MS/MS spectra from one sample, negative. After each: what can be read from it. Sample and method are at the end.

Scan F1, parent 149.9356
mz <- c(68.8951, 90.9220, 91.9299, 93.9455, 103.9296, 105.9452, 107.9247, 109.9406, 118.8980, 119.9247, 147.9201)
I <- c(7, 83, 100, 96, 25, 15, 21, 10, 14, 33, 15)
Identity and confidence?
Reads as inorganic or metal-containing ion. Estimated probability 0.80. Eluted at 18.9 min. CE 21.5.

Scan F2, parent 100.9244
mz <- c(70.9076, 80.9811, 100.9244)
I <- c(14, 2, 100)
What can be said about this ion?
Reads as inorganic or metal-containing ion. This scan alone may not settle the call. Estimated probability 0.78. The spectrum may be mixed. Eluted at 18.9 min. CE 21.5.

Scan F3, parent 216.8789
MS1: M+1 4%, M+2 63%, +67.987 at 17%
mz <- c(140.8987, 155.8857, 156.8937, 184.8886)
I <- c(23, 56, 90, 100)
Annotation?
Reads as inorganic or metal-containing ion. Estimated probability 0.80. Eluted at 18.9 min. CE 21.5.

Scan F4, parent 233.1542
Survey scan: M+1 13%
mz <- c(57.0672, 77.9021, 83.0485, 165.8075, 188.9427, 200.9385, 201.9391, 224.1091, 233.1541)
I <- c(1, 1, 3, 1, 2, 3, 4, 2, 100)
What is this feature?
Reads as inorganic or metal-containing ion. This scan alone may not settle the call. Estimated probability 0.78. Eluted at 18.9 min. CE 21.5.

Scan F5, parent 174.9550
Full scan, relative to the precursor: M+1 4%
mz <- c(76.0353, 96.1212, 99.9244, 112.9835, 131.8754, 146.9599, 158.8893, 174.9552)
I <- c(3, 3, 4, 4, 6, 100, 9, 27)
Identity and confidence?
Reads as inorganic or metal-containing ion. Estimated probability 0.80. Eluted at 18.9 min. CE 21.5.

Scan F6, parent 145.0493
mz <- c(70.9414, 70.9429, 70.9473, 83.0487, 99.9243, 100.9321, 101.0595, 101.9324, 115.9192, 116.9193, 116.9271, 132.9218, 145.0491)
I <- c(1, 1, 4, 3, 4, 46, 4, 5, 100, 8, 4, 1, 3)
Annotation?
Reads as inorganic or metal-containing ion. Estimated probability 0.80. The spectrum may be mixed. Eluted at 18.9 min. CE 21.5.

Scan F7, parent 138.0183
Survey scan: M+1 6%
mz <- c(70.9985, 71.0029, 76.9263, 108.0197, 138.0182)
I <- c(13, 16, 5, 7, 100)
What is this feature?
Reads as inorganic or metal-containing ion. This scan alone may not settle the call. Estimated probability 0.78. Eluted at 19.0 min. CE 21.5.

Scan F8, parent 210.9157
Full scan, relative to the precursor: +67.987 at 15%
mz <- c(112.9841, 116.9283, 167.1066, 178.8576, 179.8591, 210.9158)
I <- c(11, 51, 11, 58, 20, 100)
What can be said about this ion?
Reads as inorganic or metal-containing ion. Estimated probability 0.80. Eluted at 19.0 min. CE 21.5.

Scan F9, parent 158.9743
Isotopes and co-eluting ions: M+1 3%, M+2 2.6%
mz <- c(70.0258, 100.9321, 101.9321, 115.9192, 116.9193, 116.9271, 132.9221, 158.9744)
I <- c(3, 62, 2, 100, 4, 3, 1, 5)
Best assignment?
Reads as inorganic or metal-containing ion. Estimated probability 0.80. Eluted at 19.0 min. CE 21.5.

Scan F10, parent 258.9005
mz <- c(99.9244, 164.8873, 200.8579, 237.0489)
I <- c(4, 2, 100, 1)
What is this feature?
Reads as inorganic or metal-containing ion. This scan alone may not settle the call. Estimated probability 0.78. Eluted at 19.0 min. CE 21.5.

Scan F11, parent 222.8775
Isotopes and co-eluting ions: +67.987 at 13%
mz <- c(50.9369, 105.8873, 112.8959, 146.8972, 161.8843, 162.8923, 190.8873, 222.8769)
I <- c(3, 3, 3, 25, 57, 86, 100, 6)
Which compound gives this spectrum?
Reads as inorganic or metal-containing ion. Estimated probability 0.80. Eluted at 19.0 min. CE 21.5.

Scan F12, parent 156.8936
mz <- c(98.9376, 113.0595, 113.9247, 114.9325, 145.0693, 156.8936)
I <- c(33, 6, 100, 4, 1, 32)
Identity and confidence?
Reads as inorganic or metal-containing ion. Estimated probability 0.80. The spectrum may be mixed. Eluted at 19.0 min. CE 21.5.

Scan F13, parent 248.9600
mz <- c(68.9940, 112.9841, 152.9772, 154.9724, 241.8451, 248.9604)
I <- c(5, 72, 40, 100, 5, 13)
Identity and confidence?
Reads as inorganic or metal-containing ion. Estimated probability 0.80. Eluted at 19.0 min. CE 21.5.

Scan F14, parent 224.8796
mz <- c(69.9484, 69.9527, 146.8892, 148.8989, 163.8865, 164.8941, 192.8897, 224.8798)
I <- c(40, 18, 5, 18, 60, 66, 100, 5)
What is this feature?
Reads as inorganic or metal-containing ion. Estimated probability 0.80. Eluted at 19.0 min. CE 21.5.

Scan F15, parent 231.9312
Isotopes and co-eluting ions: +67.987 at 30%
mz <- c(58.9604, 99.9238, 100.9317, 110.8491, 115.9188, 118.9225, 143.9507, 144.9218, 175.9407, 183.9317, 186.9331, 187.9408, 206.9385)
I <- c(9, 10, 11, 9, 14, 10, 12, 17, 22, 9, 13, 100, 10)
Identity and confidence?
Reads as inorganic or metal-containing ion. Estimated probability 0.80. Eluted at 19.0 min. CE 21.5.

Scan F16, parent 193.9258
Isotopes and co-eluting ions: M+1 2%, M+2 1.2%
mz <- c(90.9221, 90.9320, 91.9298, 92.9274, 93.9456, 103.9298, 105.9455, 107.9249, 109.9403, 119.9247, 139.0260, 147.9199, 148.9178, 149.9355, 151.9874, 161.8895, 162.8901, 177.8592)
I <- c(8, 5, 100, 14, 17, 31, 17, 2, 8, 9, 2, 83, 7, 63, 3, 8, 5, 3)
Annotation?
Reads as inorganic or metal-containing ion. Estimated probability 0.80. Eluted at 19.0 min. CE 21.5.

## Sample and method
Organism: Solanum lycopersicum
Acquired on: Thermo Q Exactive Plus Orbitrap
Study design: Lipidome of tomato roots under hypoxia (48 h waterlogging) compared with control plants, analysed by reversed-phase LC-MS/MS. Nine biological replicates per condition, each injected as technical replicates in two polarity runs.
Material: roots
Strain: Moneymaker
Method: C30 reversed phase, negative mode
Extract: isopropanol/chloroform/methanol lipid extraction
Treatment: hypoxia (48 h waterlogging)
Dataset: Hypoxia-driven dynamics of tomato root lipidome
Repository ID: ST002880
